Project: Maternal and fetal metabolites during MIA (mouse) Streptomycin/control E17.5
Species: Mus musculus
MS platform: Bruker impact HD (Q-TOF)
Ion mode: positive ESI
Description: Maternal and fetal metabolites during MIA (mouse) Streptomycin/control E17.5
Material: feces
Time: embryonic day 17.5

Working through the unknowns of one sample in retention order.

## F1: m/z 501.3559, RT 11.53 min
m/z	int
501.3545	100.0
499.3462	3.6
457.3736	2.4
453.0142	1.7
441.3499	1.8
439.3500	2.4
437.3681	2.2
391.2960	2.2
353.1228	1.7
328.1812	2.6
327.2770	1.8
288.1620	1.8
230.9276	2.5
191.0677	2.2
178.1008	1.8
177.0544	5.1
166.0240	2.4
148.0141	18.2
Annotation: Tentative composition C29H50NaO5+. This ion alone may not settle the call.
Assigned peaks: 501.3545 C29H50NaO5+ precursor; 191.0677 C9H12NaO3+; 177.0544 C10H9O3+

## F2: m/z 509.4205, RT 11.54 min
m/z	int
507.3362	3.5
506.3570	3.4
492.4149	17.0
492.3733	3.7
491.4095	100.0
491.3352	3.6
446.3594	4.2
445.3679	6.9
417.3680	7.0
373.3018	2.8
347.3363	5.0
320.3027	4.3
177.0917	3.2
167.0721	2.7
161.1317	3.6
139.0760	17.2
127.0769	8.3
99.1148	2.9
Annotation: Tentative composition C31H57O5+. A better scan would help confirm this.
Assigned peaks: 491.4095 C31H55O4+ (H2O lost); 445.3679 C29H49O3+ (C2H8O2 lost); 139.0760 C8H11O2+

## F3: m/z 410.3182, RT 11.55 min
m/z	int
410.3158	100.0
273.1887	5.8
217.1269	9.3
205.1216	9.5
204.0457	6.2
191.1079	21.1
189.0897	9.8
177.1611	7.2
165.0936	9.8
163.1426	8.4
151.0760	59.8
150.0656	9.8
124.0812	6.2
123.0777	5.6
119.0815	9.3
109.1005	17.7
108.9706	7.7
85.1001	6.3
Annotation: By mass alone: 119.0815 C4H11N2O2+, 109.1005 C8H13+, 85.1001 C6H13+. No confident formula. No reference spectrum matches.

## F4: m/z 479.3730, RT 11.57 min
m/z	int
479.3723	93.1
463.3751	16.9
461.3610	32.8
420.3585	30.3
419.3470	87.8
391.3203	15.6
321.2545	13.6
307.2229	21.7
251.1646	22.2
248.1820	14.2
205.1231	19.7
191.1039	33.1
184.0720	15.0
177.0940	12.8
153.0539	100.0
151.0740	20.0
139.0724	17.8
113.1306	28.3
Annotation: Tentative composition C29H51O5+.

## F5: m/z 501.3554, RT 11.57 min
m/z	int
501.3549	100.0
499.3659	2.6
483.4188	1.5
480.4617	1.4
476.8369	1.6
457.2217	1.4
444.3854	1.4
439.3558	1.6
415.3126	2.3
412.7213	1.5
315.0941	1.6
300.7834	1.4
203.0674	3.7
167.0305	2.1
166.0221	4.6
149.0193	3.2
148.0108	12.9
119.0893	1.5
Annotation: Tentative composition C29H50NaO5+. This ion alone may not settle the call.

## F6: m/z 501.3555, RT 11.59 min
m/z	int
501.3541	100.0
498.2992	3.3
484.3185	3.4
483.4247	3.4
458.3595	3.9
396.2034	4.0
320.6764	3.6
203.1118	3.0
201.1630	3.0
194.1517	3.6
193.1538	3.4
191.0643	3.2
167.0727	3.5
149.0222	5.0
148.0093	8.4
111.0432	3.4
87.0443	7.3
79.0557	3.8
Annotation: Tentative composition C29H50NaO5+. This ion alone may not settle the call.

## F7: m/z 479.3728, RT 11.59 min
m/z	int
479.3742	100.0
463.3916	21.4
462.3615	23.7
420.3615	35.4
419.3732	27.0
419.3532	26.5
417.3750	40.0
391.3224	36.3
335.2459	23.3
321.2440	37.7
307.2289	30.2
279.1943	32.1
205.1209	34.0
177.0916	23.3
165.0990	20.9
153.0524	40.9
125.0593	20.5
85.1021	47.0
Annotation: Tentative composition C29H51O5+. A better scan would help confirm this.

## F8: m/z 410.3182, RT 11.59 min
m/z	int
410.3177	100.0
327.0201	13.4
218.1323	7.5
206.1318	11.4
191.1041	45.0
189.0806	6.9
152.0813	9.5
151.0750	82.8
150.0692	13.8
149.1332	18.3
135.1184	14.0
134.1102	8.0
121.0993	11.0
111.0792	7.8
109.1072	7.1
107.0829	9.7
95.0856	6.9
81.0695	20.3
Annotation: By mass alone: 95.0856 C7H11+, 81.0695 C6H9+. No confident formula. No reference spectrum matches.

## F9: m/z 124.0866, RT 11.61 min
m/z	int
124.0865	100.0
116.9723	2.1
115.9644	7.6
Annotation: Tentative composition C6H10N3+. A better scan would help confirm this.

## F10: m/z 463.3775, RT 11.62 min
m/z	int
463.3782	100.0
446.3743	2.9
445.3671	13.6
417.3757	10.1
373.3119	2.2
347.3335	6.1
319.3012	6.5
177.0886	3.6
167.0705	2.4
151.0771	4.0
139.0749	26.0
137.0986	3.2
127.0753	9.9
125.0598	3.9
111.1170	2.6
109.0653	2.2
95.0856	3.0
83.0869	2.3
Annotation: Ion C29H51O4+, likely [M+H]+ of C29H50O4; structure open.
Candidates for C29H50O4 [M+H]+, with the chance of each: Alpha-Tocospiro A, CC(=O)C1(O)C(C)=C(C)C(=O)C12CCC(C)(CCCC(C)CCCC(C)CCCC(C)C)O2 (0.15); CC(=O)C12OC(C)(CCCC(C)CCCC(C)CCCC(C)C)CCC1(O)C(=O)C(C)=C2C (0.09); CC1=C(CCC(C)(O)CCCC(C)CCCC(C)CCCC(C)C)C(=O)C2(C)OC2(C)C1=O (0.05); CC1=C(C)C(=O)C2(C)OC(C)(CCCC(C)CCCC(C)CCCC(C)C)CCC2(O)C1=O (0.04); CC1=C(C)C(=O)C2(CCC(C)(O)CCCC(C)CCCC(C)CCCC(C)C)OC2(C)C1=O (0.04); something else (0.63)
Assigned peaks: 463.3782 C29H51O4+ precursor; 446.3743 C29H50O3+•; 445.3671 C29H49O3+ (H2O lost); 167.0705 C9H11O3+; 139.0749 C8H11O2+; 127.0753 C7H11O2+; 125.0598 C7H9O2+; 111.1170 C8H15+; 109.0653 C7H9O+; 95.0856 C7H11+

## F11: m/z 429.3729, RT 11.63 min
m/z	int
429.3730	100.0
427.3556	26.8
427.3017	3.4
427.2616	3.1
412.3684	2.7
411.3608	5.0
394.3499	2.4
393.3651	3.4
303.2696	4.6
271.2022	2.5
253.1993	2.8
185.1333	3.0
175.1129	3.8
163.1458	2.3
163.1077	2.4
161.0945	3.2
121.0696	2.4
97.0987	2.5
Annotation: Tentative composition C29H49O2+.

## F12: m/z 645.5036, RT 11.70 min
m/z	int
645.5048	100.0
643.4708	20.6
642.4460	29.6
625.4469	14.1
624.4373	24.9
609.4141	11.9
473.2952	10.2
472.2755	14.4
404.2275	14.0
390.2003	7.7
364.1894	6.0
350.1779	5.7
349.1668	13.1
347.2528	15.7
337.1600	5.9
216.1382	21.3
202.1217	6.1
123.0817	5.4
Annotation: Tentative composition C38H70NaO6+. A better scan would help confirm this. Much of the strong signal is not assigned to this ion.

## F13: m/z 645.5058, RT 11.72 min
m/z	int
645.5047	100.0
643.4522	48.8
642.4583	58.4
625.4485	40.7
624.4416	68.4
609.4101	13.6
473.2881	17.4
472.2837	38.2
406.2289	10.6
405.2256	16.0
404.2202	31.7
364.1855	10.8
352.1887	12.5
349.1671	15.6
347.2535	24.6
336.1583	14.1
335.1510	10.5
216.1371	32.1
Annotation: Tentative composition C38H70NaO6+. A better scan would help confirm this.

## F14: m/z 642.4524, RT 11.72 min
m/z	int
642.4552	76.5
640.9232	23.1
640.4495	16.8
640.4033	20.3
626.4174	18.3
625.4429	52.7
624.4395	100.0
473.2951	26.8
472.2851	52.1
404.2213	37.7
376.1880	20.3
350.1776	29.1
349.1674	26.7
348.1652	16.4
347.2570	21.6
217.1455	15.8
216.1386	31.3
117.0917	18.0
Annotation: Precursor loses H2O to 624.4395. No confident formula. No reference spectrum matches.

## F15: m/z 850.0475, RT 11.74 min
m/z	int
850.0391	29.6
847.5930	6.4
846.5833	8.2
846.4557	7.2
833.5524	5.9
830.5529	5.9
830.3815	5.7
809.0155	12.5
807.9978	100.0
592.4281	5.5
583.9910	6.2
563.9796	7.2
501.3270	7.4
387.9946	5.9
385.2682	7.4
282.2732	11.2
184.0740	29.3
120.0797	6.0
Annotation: Precursor loses C3H6 to 807.9978. By mass alone: 120.0797 C8H10N+. No confident formula. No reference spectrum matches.

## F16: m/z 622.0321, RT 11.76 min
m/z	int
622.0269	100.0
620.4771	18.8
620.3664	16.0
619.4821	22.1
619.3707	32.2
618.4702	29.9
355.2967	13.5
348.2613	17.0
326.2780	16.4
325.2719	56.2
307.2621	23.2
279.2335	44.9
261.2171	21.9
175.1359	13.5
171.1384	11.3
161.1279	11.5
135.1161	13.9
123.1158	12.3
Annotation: By mass alone: 135.1161 C10H15+, 123.1158 C9H15+. No confident formula. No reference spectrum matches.

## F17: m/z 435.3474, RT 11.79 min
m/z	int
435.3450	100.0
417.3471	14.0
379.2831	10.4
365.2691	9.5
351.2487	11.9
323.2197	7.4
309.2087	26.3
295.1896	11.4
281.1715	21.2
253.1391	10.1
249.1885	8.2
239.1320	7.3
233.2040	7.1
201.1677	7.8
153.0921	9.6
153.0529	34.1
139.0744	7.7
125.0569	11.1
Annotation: Tentative composition C27H47O4+. A better scan would help confirm this.

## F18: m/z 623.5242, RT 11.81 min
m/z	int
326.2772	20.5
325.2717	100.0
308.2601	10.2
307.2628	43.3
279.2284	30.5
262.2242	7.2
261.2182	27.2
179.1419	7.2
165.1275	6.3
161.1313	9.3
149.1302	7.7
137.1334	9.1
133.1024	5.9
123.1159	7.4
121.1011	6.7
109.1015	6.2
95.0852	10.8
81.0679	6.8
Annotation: Tentative composition C38H71O6+. A better scan would help confirm this.
Candidates for C38H70O6 [M+H]+, with the chance of each: CCCCCCC(O)CC=CCCCCCCCC(=O)OCCOC(=O)CCCCCCCC=CCC(O)CCCCCC (0.27); something else (0.73)
Assigned peaks: 325.2717 C20H37O3+; 307.2628 C20H35O2+; 179.1419 C12H19O+; 165.1275 C11H17O+; 161.1313 C12H17+; 123.1159 C9H15+; 121.1011 C9H13+; 109.1015 C8H13+; 95.0852 C7H11+

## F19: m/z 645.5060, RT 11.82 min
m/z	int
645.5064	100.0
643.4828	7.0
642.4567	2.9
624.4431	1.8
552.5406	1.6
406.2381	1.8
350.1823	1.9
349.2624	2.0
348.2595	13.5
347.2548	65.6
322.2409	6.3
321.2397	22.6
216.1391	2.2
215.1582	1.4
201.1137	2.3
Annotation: Tentative composition C38H70NaO6+.
Candidates for C38H70O6 [M+Na]+, with the chance of each: CCCCCCCCC1OC1CCCCCCCC(=O)OCCOC(=O)CCCCCCCC1OC1CCCCCCCC (0.16); CCCCCCC(O)CC=CCCCCCCCC(=O)OCCOC(=O)CCCCCCCC=CCC(O)CCCCCC (0.14); something else (0.70)
Assigned peaks: 645.5064 C38H70NaO6+ precursor; 347.2548 C20H36NaO3+; 321.2397 C18H34NaO3+

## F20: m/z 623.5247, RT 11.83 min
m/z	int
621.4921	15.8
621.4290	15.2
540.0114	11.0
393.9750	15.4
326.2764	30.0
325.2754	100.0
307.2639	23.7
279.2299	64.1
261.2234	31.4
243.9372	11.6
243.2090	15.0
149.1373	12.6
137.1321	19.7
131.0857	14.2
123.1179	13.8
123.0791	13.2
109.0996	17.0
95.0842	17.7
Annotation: Tentative composition C38H71O6+.

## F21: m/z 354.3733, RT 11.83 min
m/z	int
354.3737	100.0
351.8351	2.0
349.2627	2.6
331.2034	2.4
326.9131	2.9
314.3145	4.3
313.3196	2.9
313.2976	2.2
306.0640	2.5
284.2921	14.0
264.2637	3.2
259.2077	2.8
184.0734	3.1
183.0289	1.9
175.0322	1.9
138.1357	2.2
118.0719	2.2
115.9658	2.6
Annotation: Tentative composition C23H48NO+. A better scan would help confirm this.

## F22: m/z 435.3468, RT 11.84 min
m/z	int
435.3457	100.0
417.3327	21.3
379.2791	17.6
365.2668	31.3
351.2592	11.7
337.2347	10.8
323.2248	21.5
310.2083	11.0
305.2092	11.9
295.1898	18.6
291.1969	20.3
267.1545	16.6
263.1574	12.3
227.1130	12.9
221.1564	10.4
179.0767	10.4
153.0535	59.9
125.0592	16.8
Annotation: Tentative composition C27H47O4+.

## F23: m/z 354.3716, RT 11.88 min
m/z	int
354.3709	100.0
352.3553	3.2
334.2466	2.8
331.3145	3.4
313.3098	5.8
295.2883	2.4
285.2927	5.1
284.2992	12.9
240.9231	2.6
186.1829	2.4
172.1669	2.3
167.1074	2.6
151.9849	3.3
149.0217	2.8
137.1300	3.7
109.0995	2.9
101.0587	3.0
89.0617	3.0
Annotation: Tentative composition C23H48NO+. A better scan would help confirm this.

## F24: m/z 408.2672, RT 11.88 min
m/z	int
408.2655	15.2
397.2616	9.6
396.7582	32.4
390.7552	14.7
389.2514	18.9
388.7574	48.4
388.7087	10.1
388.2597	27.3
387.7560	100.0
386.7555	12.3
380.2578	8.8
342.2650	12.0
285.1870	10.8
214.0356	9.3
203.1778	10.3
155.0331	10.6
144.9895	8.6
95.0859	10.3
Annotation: Precursor loses HF to 388.2597. By mass alone: 95.0859 C7H11+. No confident formula. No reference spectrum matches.

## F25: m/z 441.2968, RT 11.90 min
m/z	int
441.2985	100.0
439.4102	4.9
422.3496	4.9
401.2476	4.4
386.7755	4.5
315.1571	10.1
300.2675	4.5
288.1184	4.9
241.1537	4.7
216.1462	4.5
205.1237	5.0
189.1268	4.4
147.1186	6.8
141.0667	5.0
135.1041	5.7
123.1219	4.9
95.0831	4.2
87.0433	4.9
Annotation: Tentative composition C26H42NaO4+.
